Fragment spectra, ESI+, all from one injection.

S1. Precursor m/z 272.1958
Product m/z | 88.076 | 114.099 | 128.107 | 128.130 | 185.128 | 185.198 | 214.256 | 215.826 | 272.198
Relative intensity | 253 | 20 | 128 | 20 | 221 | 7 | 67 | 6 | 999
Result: Fragments with one fitting formula: 128.107 C7H14NO+, 88.076 C4H10NO+. Formula candidates: C13H26N3O3+ 0.43. Retention 18.1 min.

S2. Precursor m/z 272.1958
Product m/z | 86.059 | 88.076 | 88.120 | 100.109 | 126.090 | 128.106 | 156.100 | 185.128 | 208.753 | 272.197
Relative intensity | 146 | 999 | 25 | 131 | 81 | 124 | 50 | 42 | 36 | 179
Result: Fragments with one fitting formula: 88.076 C4H10NO+, 86.059 C4H8NO+. Formula candidates: C13H26N3O3+ 0.42. Retention 18.1 min.

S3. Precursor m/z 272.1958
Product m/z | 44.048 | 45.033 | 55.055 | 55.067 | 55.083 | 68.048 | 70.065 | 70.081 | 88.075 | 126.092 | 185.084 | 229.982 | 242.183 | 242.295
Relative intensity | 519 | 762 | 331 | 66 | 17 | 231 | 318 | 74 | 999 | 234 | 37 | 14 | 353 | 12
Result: Fragments with one fitting formula: 88.075 C4H10NO+, 70.065 C4H8N+, 55.055 C4H7+, 45.033 C2H5O+. Commonly read as 70.065 (proline immonium), though other structures fit. Retention 18.1 min.

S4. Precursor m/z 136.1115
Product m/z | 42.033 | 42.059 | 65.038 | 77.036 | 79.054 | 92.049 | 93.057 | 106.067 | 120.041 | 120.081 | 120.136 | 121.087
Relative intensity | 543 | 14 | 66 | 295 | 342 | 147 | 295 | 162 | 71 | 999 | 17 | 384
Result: The ion is C9H14N+. A better scan would help confirm this. Confidence 0.98. Retention 18.1 min.
Annotated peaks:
  42.033 = C2H4N+ loss of C7H10
  65.038 = C5H5+ loss of C4H9N
  79.054 = C6H7+ loss of C3H7N
  92.049 = C6H6N+ loss of C3H8
  93.057 = C6H7N+•
  120.081 = C8H10N+ loss of CH4

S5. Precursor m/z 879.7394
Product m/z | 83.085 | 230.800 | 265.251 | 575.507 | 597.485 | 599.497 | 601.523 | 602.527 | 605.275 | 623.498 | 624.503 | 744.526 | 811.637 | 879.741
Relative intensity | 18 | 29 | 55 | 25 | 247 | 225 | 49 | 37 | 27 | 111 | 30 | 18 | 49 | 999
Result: Ion C55H100NaO6+, likely [M+Na]+ of C55H100O6; structure open. Likely class: Glycerolipids. A better scan would help confirm this. Confidence 0.90. Retention 18.2 min.
Annotated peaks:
  83.085 = C6H11+
  265.251 = C18H33O+
  599.497 = C37H68NaO4+
  602.527 = C39H70O4+•
  623.498 = C39H68NaO4+
  879.741 = C55H100NaO6+ precursor

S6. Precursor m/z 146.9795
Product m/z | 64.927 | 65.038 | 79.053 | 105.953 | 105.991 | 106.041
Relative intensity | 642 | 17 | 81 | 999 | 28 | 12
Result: Reads as inorganic or metal-containing ion. A better scan would help confirm this. Confidence 0.75. Retention 18.2 min.

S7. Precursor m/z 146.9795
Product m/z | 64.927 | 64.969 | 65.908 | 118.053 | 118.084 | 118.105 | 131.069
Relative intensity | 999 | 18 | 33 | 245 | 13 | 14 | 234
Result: Reads as inorganic or metal-containing ion. A better scan would help confirm this. Confidence 0.77. Retention 18.2 min.

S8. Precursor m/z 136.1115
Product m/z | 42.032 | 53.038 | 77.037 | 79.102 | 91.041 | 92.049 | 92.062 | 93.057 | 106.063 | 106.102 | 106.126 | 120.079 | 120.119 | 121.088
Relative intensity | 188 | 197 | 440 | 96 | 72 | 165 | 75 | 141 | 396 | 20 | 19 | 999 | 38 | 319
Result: The ion is C9H14N+. A better scan would help confirm this. Some main peaks are unassigned, so the spectrum may be mixed. Retention 18.2 min.

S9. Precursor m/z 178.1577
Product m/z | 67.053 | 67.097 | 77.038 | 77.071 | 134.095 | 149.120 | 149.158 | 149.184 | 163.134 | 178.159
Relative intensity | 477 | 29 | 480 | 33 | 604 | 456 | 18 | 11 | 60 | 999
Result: Ion C12H20N+, likely [M+H]+ of C12H19N; structure open. A better scan would help confirm this. Confidence 0.77. Retention 18.2 min.
Annotated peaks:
  77.038 = C6H5+
  134.095 = C9H12N+ loss of C3H8
  149.120 = C10H15N+•
  178.159 = C12H20N+ precursor

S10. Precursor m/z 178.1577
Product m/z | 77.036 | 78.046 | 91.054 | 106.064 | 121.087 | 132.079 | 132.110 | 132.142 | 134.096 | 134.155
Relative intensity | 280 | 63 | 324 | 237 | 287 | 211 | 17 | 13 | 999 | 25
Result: Tentative composition C12H20N+. A better scan would help confirm this. Confidence 0.72. Retention 18.2 min.
Annotated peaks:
  91.054 = C7H7+ loss of C5H13N
  134.096 = C9H12N+ loss of C3H8

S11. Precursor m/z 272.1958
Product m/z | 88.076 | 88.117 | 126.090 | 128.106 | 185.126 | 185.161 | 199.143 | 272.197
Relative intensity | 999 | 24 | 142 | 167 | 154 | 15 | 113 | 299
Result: Fragments with one fitting formula: 88.076 C4H10NO+. Formula candidates: C13H26N3O3+ 0.13. Retention 18.3 min.

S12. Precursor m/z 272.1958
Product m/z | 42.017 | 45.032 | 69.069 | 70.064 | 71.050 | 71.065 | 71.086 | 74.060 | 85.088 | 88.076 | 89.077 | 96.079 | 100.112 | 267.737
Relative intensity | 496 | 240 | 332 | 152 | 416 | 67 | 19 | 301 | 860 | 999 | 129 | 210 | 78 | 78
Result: Fragments with one fitting formula: 100.112 C6H14N+, 88.076 C4H10NO+, 74.060 C3H8NO+, 71.050 C4H7O+, 70.064 C4H8N+, 69.069 C5H9+. Commonly read as 70.064 (proline immonium), though other structures fit. Retention 18.3 min.

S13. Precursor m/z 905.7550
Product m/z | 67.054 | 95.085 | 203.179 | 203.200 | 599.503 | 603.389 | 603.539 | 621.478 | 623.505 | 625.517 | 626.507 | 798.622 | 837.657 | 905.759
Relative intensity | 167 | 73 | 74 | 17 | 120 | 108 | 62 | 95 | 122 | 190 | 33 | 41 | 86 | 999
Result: Tentative composition C59H101O6+. A better scan would help confirm this. Confidence 0.72. Retention 18.3 min.
Annotated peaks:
  67.054 = C5H7+
  95.085 = C7H11+
  203.179 = C15H23+
  203.200 = C12H27O2+
  599.503 = C39H67O4+
  625.517 = C41H69O4+
  905.759 = C59H101O6+ precursor

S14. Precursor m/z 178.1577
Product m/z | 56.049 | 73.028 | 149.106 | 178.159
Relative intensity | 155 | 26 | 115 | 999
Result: Ion C12H20N+, likely [M+H]+ of C12H19N; structure open. A better scan would help confirm this. Confidence 0.77. Retention 18.3 min.
Annotated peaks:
  56.049 = C3H6N+
  178.159 = C12H20N+ precursor
Candidates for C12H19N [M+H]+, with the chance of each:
  5-ethyl-N-methyl-2-propan-2-ylaniline, CCc1ccc(C(C)C)c(NC)c1: 0.16
  5-ethyl-2-pentylpyridine, CCCCCc1ccc(CC)cn1: 0.04
  other: 0.80

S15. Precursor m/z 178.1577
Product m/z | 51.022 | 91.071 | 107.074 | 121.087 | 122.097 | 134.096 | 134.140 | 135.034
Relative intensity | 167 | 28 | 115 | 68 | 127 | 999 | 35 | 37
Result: The ion is C12H20N+. A better scan would help confirm this. Confidence 0.95. Retention 18.3 min.
Annotated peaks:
  51.022 = C4H3+
  134.096 = C9H12N+ loss of C3H8

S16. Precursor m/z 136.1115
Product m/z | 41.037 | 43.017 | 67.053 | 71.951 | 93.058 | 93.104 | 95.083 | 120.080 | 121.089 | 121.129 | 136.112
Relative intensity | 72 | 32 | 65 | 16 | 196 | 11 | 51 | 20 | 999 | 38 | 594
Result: The ion is C9H14N+. A better scan would help confirm this. Confidence 0.98. Retention 18.3 min.
Annotated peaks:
  67.053 = C5H7+ loss of C4H7N
  121.089 = C8H11N+•
  136.112 = C9H14N+ precursor

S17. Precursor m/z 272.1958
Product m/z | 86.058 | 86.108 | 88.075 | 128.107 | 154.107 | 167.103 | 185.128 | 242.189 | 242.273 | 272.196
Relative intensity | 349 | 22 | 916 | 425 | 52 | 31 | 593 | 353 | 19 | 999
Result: Fragments with one fitting formula: 128.107 C7H14NO+, 88.075 C4H10NO+. Formula candidates: C13H26N3O3+ 0.31. Retention 18.4 min.

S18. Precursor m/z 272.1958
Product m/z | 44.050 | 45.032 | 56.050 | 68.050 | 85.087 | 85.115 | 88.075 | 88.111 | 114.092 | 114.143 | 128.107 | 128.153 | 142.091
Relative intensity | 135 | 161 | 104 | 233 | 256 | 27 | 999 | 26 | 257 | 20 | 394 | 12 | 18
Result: Fragments with one fitting formula: 128.107 C7H14NO+, 88.075 C4H10NO+, 68.050 C4H6N+, 56.050 C3H6N+, 44.050 C2H6N+. Formula candidates: C13H26N3O3+ 0.47. Retention 18.4 min.

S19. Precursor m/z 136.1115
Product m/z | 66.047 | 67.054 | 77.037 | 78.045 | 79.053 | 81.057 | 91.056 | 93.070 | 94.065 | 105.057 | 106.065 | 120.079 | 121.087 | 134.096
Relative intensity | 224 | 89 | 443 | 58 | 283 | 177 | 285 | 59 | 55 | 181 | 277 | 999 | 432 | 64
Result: The ion is C9H14N+. A better scan would help confirm this. Some main peaks are unassigned, so the spectrum may be mixed. Retention 18.4 min.

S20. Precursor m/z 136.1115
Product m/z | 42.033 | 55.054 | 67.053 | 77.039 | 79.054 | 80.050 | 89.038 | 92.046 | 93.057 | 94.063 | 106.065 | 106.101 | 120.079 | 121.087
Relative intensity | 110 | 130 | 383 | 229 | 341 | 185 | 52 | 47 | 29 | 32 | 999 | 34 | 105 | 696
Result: The ion is C9H14N+. A better scan would help confirm this. Confidence 0.98. Retention 18.4 min.
Annotated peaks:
  42.033 = C2H4N+ loss of C7H10
  55.054 = C4H7+ loss of C5H7N
  77.039 = C6H5+ loss of C3H9N
  79.054 = C6H7+ loss of C3H7N
  80.050 = C5H6N+ loss of C4H8
  106.065 = C7H8N+ loss of C2H6
  120.079 = C8H10N+ loss of CH4
  121.087 = C8H11N+•

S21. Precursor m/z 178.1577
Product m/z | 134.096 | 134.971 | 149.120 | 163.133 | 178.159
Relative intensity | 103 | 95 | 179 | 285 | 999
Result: The ion is C12H20N+. A better scan would help confirm this. Retention 18.5 min.

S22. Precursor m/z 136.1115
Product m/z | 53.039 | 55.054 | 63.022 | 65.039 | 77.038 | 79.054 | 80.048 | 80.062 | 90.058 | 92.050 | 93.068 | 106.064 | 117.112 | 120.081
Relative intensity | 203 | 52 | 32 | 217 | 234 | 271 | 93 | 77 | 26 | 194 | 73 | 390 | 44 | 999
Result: The ion is C9H14N+. A better scan would help confirm this. Confidence 0.95. Retention 18.5 min.
Annotated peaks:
  53.039 = C4H5+ loss of C5H9N
  55.054 = C4H7+ loss of C5H7N
  65.039 = C5H5+ loss of C4H9N
  77.038 = C6H5+ loss of C3H9N
  79.054 = C6H7+ loss of C3H7N
  92.050 = C6H6N+ loss of C3H8
  106.064 = C7H8N+ loss of C2H6
  120.081 = C8H10N+ loss of CH4

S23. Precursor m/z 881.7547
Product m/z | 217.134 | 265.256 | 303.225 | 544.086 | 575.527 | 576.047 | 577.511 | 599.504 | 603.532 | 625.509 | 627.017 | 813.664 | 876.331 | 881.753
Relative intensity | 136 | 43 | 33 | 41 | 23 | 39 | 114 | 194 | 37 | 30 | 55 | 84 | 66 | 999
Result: Tentative composition C55H102NaO6+. Retention 18.6 min.

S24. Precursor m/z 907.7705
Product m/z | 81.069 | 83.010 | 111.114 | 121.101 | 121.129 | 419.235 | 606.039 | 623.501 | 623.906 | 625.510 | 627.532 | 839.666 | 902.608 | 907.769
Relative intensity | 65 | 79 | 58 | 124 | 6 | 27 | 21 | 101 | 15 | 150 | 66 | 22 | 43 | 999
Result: Tentative composition C57H104NaO6+. A better scan would help confirm this. Confidence 0.75. Retention 18.6 min.
Annotated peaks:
  81.069 = C6H9+
  83.010 = C2H4NaO2+
  121.101 = C9H13+
  623.501 = C39H68NaO4+
  907.769 = C57H104NaO6+ precursor

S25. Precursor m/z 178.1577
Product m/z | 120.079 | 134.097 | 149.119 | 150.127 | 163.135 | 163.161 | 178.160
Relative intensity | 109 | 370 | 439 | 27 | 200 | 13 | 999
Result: Ion C12H20N+, likely [M+H]+ of C12H19N; structure open. Confidence 0.89. Retention 18.7 min.
Annotated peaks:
  134.097 = C9H12N+ loss of C3H8
  149.119 = C10H15N+•
  150.127 = C10H16N+ loss of C2H4
  163.135 = C11H17N+•
  178.160 = C12H20N+ precursor

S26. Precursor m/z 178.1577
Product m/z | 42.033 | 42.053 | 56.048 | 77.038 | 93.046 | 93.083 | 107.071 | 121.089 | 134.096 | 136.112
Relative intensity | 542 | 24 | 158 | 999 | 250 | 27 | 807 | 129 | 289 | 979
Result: Ion C12H20N+, likely [M+H]+ of C12H19N; structure open. A better scan would help confirm this. Confidence 0.71. Retention 18.7 min.
Annotated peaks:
  56.048 = C3H6N+
  77.038 = C6H5+
  121.089 = C8H11N+•
  134.096 = C9H12N+ loss of C3H8
  136.112 = C9H14N+ loss of C3H6

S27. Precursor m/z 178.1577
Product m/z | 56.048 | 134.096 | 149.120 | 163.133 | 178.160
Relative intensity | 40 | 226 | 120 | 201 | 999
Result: Tentative composition C12H20N+. A better scan would help confirm this. Confidence 0.86. Retention 18.7 min.
Annotated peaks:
  134.096 = C9H12N+ loss of C3H8
  149.120 = C10H15N+•
  178.160 = C12H20N+ precursor

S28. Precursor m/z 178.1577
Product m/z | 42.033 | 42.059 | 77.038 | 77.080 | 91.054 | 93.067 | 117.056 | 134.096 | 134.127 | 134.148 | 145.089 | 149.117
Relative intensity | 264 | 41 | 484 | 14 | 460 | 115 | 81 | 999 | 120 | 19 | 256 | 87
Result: Ion C12H20N+, likely [M+H]+ of C12H19N; structure open. A better scan would help confirm this. Confidence 0.70. Retention 18.7 min.
Annotated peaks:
  42.033 = C2H4N+
  77.038 = C6H5+
  91.054 = C7H7+ loss of C5H13N
  134.096 = C9H12N+ loss of C3H8

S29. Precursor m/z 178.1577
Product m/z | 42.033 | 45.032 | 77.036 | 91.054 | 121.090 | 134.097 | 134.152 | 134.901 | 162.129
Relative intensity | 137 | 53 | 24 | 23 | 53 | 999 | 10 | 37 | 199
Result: The ion is C12H20N+. A better scan would help confirm this. Confidence 0.91. Retention 18.7 min.
Annotated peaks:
  134.097 = C9H12N+ loss of C3H8

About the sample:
Source: Aspergillus section Flavi
MS platform: Agilent Quadrupole Time-of-Flight LC/MS
Sample metadata: extract: isopropanol:ethyl acetate (1:3) with 1% formic acid; time: 7 days; medium: Czapek yeast agar (CYA); material: agar culture plugs
Title: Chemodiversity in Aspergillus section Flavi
